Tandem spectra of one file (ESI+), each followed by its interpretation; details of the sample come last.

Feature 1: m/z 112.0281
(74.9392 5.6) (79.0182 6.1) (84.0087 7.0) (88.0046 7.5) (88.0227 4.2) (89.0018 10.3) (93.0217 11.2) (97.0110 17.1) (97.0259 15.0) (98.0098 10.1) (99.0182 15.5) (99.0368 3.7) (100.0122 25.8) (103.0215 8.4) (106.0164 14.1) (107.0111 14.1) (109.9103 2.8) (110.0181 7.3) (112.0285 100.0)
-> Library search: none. No confident formula. By mass alone: 84.0087 C3H2NO2+. RT 8.2 min.

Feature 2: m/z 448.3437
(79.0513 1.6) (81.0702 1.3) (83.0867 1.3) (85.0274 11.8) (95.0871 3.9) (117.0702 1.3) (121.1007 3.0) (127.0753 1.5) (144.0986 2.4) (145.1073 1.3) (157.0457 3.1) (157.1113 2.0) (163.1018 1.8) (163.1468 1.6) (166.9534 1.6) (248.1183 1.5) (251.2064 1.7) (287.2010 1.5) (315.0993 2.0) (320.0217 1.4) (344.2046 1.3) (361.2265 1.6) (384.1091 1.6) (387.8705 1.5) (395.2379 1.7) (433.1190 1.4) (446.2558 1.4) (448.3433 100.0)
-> Ion formula probably C27H46NO4+. RT 8.4 min.

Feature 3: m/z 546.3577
(86.0977 2.6) (104.1064 28.1) [C5H14NO+] (130.0399 2.4) (146.9821 6.6) (184.0351 2.5) (184.0739 100.0) [C5H15NO4P+] (185.0788 8.1) (193.0333 2.4) (238.1037 2.5) (317.8364 3.0) (327.8806 2.8) (339.2944 6.6) (340.2876 4.2) (345.1983 3.7) (368.2430 2.6) (408.9889 3.4) (418.9529 2.4) (455.3131 3.0) (485.2661 3.2) (486.2834 3.9) (510.4745 2.5) (526.9771 2.8) (529.3526 2.9) (543.4460 3.4) (544.2502 3.2) (544.2897 5.8) (544.3384 30.5) (546.3564 95.3) [C28H53NO7P+ (precursor)]
-> A weak lead: LPC 20:3, C28H52NO7P, [M+H]+. RT 8.3 min.

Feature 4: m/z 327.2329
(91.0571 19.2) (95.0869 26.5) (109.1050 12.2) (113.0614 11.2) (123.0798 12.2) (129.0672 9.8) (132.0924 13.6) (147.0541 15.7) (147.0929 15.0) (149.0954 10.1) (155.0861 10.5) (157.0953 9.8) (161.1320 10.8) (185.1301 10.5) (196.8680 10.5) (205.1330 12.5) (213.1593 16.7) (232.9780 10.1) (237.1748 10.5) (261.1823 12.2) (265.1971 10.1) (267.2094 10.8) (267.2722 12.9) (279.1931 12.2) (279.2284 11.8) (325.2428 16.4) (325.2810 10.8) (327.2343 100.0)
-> Ion formula probably C22H31O2+. A better scan would help confirm this. RT 8.4 min.

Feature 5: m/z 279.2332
(79.0546 7.7) [C6H7+] (81.0703 44.0) [C6H9+] (82.0717 6.0) (93.0660 7.5) (95.0869 35.7) (105.0710 6.4) [C8H9+] (107.0817 10.7) (109.1011 7.1) [C8H13+] (111.1174 8.0) [C8H15+] (119.0863 5.2) [C9H11+] (123.0843 6.1) (123.1157 14.8) (131.0867 5.1) [C10H11+] (132.0932 5.6) [C10H12+•] (137.1322 25.7) [C10H17+] (145.0999 7.2) (151.1488 6.9) [C11H19+] (163.1493 9.2) [C12H19+] (177.1286 4.6) [C12H17O+] (181.1610 4.6) (187.1508 5.2) (195.1380 8.7) [C12H19O2+] (205.1617 5.1) (209.1535 19.9) [C13H21O2+] (237.1903 7.2) (243.2142 5.1) (261.2195 4.8) (279.2329 100.0) [C18H31O2+ (precursor)]
-> Composition C18H31O2+; not identified further. Class: Fatty Acyls. RT 8.2 min.

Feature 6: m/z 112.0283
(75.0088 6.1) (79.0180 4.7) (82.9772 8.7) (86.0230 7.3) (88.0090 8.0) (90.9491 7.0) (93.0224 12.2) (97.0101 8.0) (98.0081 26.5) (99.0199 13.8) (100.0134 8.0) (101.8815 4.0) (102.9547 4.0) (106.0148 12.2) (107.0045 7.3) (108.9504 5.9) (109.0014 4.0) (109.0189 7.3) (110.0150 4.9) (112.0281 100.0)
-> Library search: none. No confident formula. RT 8.2 min.

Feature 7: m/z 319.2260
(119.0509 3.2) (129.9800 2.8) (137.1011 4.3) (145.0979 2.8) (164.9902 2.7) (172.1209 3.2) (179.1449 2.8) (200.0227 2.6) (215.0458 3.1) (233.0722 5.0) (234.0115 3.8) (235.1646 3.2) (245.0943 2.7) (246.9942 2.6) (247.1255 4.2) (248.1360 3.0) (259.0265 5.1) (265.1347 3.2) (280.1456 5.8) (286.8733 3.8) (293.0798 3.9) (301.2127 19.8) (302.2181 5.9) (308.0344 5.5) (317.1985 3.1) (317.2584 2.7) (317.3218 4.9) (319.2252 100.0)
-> Composition C18H32NaO3+; not identified further. Another ion of the same compound would help confirm this. RT 8.3 min.

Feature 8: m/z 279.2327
(81.0690 22.3) (83.0842 3.1) (93.0701 2.5) [C7H9+] (95.0851 31.9) [C7H11+] (96.0884 3.7) (97.0998 2.0) (109.1018 18.0) [C8H13+] (121.1019 4.6) [C9H13+] (123.1171 13.1) [C9H15+] (131.0859 2.2) [C10H11+] (135.1193 3.2) (137.1319 11.1) [C10H17+] (149.1341 3.3) (151.1482 5.5) [C11H19+] (163.1126 3.8) [C11H15O+] (167.1075 2.2) [C10H15O2+] (173.1372 5.3) (177.1306 3.7) (181.1580 1.8) (187.1510 2.4) (191.1462 2.5) (195.1406 6.9) (201.1647 2.4) [C15H21+] (209.1554 4.9) (223.1674 4.2) (237.1860 2.6) [C15H25O2+] (261.2230 6.7) [C18H29O+] (279.2331 100.0) [C18H31O2+ (precursor)]
-> Likely the lipid FA 18:3 (C18H30O2, [M+H]+). RT 8.3 min.

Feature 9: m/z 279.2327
(79.0532 2.5) (81.0697 22.4) [C6H9+] (95.0855 24.7) [C7H11+] (96.0888 3.4) (109.1012 14.2) [C8H13+] (123.1164 6.3) [C9H15+] (124.1202 2.2) (131.0866 4.2) [C10H11+] (137.1335 11.2) [C10H17+] (138.1340 1.9) (141.0933 2.5) (149.1293 2.1) (151.1513 7.7) (161.1308 1.8) (163.1118 1.9) [C11H15O+] (163.1493 3.3) [C12H19+] (173.1313 4.9) (175.1471 2.5) (177.0184 1.8) (188.1509 2.1) (191.1427 5.2) [C13H19O+] (195.1407 7.3) (205.1404 1.8) (209.1531 4.7) [C13H21O2+] (223.1731 3.2) (224.1748 2.3) (261.2223 2.5) [C18H29O+] (279.2323 100.0) [C18H31O2+ (precursor)]
-> Composition C18H31O2+; not identified further. Class: Fatty Acyls. RT 8.3 min.

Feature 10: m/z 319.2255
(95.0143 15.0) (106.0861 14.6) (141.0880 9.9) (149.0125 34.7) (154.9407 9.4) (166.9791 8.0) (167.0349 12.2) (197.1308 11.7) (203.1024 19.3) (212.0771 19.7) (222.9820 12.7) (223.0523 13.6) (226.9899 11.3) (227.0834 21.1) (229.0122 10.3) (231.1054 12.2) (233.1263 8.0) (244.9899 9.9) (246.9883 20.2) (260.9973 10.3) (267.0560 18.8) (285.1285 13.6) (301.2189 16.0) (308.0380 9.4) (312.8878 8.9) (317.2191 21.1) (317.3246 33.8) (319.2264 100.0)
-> Ion formula probably C18H32NaO3+. Another ion of the same compound would help confirm this. Some main peaks are unassigned, so the spectrum may be mixed. RT 8.3 min.

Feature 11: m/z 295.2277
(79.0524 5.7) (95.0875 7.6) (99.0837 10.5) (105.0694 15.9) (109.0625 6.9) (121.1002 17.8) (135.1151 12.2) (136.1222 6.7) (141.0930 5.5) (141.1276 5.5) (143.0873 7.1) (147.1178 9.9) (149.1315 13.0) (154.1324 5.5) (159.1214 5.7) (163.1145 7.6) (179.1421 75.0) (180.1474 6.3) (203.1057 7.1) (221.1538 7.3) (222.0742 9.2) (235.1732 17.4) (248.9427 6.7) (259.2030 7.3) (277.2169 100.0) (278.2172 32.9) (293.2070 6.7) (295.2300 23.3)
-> Composition C18H31O3+; not identified further. A better scan would help confirm this. RT 8.5 min.

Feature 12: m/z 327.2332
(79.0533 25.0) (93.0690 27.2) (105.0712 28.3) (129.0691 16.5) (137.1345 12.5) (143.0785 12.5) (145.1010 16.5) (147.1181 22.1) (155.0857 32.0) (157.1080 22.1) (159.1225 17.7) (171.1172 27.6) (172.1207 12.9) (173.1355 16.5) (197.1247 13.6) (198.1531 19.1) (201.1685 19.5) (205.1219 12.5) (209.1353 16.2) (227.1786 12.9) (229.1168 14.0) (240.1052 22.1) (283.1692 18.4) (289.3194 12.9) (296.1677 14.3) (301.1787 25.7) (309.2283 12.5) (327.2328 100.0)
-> Ion formula probably C22H31O2+. RT 8.3 min.

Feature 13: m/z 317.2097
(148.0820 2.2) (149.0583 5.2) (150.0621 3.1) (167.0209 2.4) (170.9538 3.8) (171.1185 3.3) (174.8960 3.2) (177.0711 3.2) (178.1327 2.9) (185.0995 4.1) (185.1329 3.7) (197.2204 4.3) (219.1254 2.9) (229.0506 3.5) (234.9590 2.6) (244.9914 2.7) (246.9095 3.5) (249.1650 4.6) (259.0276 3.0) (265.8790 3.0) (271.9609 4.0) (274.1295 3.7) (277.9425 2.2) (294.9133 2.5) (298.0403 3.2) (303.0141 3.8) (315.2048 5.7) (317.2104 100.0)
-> Composition C18H30NaO3+; not identified further. Another ion of the same compound would help confirm this. RT 8.5 min.

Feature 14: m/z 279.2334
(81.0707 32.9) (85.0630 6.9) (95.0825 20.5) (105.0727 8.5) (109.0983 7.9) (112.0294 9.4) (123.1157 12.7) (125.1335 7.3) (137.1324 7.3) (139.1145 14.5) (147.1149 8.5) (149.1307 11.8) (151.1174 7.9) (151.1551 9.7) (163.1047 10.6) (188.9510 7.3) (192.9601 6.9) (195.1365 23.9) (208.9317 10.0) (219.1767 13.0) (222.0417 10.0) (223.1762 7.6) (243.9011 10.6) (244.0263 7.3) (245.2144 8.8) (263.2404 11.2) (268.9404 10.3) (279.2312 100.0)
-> Ion formula probably C18H31O2+. RT 8.4 min.

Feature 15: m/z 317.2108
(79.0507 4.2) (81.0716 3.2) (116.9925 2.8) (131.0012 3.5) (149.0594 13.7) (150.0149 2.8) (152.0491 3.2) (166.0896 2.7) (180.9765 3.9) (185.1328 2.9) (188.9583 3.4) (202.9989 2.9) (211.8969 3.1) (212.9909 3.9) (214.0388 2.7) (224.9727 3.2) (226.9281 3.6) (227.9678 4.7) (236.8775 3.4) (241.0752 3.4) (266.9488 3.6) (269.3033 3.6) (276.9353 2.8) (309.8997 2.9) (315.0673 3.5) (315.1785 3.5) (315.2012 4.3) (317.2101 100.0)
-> Ion formula probably C18H30NaO3+. Another ion of the same compound would help confirm this. RT 8.5 min.

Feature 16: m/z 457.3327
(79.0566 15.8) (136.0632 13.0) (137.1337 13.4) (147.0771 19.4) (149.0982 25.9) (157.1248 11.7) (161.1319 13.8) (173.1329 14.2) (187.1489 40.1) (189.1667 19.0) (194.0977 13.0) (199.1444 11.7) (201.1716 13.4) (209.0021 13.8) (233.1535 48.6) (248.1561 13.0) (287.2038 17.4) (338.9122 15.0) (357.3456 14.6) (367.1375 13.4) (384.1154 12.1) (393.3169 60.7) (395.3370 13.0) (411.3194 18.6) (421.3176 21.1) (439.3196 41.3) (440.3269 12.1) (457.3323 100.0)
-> Composition C29H45O4+; not identified further. RT 8.3 min.

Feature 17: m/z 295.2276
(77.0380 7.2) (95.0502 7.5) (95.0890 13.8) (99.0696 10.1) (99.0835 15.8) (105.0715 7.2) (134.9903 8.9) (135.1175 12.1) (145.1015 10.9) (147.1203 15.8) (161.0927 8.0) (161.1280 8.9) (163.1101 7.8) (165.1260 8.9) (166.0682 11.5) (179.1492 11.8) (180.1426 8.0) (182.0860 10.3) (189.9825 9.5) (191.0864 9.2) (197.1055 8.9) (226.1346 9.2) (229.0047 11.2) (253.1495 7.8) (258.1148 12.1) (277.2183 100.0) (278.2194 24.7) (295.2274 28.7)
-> Composition C18H31O3+; not identified further. RT 8.5 min.

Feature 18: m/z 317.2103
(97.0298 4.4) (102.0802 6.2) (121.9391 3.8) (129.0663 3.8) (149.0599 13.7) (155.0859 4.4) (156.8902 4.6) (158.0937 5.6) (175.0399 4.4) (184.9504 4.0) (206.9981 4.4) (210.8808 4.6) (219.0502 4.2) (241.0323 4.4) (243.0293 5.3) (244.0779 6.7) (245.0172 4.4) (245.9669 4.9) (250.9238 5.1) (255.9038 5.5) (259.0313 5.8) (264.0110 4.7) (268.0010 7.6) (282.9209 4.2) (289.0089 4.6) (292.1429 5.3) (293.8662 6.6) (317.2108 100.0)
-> Composition C18H30NaO3+; not identified further. Another ion of the same compound would help confirm this. RT 8.5 min.

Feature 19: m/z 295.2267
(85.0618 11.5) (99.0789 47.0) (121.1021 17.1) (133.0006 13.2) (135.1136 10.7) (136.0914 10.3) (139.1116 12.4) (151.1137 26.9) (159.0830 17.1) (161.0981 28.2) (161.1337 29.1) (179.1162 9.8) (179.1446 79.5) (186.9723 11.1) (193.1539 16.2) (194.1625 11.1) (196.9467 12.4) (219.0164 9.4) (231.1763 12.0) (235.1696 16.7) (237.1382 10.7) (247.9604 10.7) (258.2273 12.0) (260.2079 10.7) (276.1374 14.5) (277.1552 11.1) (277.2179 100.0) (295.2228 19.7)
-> C18H31O3+; most likely C18H30O3 as [M+H]+. No structure assigned. RT 8.5 min.

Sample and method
Species: Mus musculus
Instrument: maXis
Material: liver
Treatment: poly I:C, no Streptococcus
Dataset: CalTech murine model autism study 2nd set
